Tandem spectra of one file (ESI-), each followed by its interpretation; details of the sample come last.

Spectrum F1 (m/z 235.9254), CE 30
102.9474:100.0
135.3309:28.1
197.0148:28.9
Likely inorganic or metal-containing ion. This scan alone may not settle the call. RT 753 s.

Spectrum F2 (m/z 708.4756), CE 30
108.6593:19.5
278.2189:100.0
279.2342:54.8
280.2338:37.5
Tentative composition C36H72NO8P2-. RT 676 s.

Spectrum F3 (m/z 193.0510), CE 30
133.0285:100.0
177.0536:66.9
Ion formula C10H9O4-; adduct and structure open. RT 582 s.

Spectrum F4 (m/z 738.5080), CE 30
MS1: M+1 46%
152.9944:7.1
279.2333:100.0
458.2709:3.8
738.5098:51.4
Ion C41H73NO8P-, likely [M-H]- of C41H74NO8P; structure open. Likely class: Glycerophospholipids. RT 609 s.
Ranked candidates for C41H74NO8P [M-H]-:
- LNAPE 18:2/N-18:2, CCCCCC=CCC=CCCCCCCCC(=O)NCCOP(=O)(O)OCC(O)COC(=O)CCCCCCCC=CCC=CCCCCC: 0.30
- something else: 0.70

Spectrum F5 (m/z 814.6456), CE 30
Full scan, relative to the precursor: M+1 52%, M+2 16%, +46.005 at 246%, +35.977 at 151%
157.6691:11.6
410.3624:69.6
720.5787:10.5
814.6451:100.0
Likely the lipid HexCer 40:1;O4 (C46H89NO10, [M-H]-). Another ion of the same compound would help confirm this. RT 625 s.

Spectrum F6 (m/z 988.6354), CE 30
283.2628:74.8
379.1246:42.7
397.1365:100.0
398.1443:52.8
Likely the lipid PS 48:8 (C54H90NO10P, [M+HCOO]-). This scan alone may not settle the call. RT 651 s.

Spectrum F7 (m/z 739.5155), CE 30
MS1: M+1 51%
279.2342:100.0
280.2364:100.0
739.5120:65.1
Likely the lipid PE 36:4 (C41H74NO8P, [M-H]-). The selected precursor is its M+1 isotope peak. RT 601 s.

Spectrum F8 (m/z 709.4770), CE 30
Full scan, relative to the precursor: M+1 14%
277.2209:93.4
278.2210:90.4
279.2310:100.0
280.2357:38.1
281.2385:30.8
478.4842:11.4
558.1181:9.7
Tentative composition C40H68O8P-. The selected precursor is its M+2 isotope peak. RT 550 s.

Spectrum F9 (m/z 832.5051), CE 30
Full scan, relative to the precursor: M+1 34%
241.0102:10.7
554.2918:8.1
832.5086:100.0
Tentative composition C43H76O13P-. The selected precursor is its M+1 isotope peak. RT 673 s.

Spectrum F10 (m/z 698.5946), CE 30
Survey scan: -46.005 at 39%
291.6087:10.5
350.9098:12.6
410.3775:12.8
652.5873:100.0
Ion formula C41H80NO7-; adduct and structure open. RT 593 s.

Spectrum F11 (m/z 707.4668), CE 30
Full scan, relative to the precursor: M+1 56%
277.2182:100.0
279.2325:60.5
Fragments: 279.2325 C18H31O2-, 277.2182 C18H29O2-. Ion C40H68O8P-, likely [M-H]- of C40H69O8P; structure open. Likely class: Glycerophospholipids. RT 675 s.
Ranked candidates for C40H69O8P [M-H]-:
- CCCCCC=CCC=CCC=CCCCCC(=O)OCC(COP(=O)(O)OC)OC(=O)CCCCCCCC=CCC=CCCCCC (in silico): 0.16
- something else: 0.84

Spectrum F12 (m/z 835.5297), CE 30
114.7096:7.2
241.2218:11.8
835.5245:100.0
Tentative composition C43H78O13P-. The selected precursor is its M+2 isotope peak. RT 584 s.

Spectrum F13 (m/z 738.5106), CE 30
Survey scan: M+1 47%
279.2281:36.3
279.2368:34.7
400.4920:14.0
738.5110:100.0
Tentative composition C41H73NO8P-. This scan alone may not settle the call. RT 653 s.

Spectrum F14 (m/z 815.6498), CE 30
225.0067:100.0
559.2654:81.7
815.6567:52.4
Tentative composition C46H88NO10-. The selected precursor is its M+1 isotope peak. The spectrum may be mixed. RT 643 s.

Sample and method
Species: Ipomoea batatas
Instrument: Shimadzu LCMS-9030
Run details: extract: 80% methanol; strain: Atacama; material: leaves; method: reversed-phase C18, negative mode, Shimadzu LCMS-9030 qTOF; sample source: leaves Biological Replication
Project: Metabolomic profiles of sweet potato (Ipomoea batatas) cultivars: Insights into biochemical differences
